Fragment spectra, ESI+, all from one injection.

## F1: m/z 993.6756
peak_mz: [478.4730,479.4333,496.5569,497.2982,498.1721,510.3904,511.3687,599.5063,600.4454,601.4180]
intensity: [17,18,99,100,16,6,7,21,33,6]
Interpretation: Ion formula C48H101N2O14P2+; adduct and structure open. What was isolated is the M+2 isotope of that ion. (p = 0.91). Elutes at 446 s.

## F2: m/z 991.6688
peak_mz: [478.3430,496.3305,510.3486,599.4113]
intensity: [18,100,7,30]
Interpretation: Ion formula C48H101N2O14P2+; adduct and structure open. A better scan would help confirm this. (p = 0.96). Elutes at 449 s.
Peaks:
478.3430: C28H49NO3P+
496.3305: C24H52NO5P2+
599.4113: C28H59N2O11+

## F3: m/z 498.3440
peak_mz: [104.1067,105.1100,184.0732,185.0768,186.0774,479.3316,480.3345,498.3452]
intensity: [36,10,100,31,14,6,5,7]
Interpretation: Tentative composition C24H51NO7P+. What was isolated is the M+2 isotope of that ion. (p = 0.54). Elutes at 449 s.

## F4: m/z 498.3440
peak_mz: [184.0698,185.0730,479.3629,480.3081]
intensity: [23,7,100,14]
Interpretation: Tentative composition C24H51NO7P+. What was isolated is the M+2 isotope of that ion. Elutes at 450 s.

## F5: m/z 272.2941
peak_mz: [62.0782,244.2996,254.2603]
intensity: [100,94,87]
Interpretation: Tentative composition C17H38NO+. Elutes at 450 s.

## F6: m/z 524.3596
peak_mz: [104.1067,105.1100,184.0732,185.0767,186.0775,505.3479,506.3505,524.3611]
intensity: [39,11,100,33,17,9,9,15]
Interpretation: Tentative composition C26H53NO7P+. Likely class: Glycerophospholipids. What was isolated is the M+2 isotope of that ion. (p = 0.90). Elutes at 458 s.

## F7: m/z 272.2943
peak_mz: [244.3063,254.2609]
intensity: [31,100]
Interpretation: Tentative composition C17H38NO+. (p = 0.72). Elutes at 467 s.

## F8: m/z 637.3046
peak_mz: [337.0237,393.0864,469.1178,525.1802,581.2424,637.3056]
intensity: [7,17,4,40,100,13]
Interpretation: Candidate ion formulas, none certain: C29H49O15+ (93% of fragment height). The first would be C29H48O15 as [M+H]+. If C29H49O15+: fragment formulas: 581.2424 C25H41O15+, 525.1802 C21H33O15+, 469.1178 C17H25O15+, 393.0864 C11H21O15+, 337.0237 C7H13O15+. Mass differences fit C4H8 to 581.2424. Elutes at 467 s.

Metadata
Organism: Homo sapiens
This injection: method: LC-MS positive mode, Orbitrap Velos, CSH column; material: plasma; extract: modified Folch chloroform/methanol
Project: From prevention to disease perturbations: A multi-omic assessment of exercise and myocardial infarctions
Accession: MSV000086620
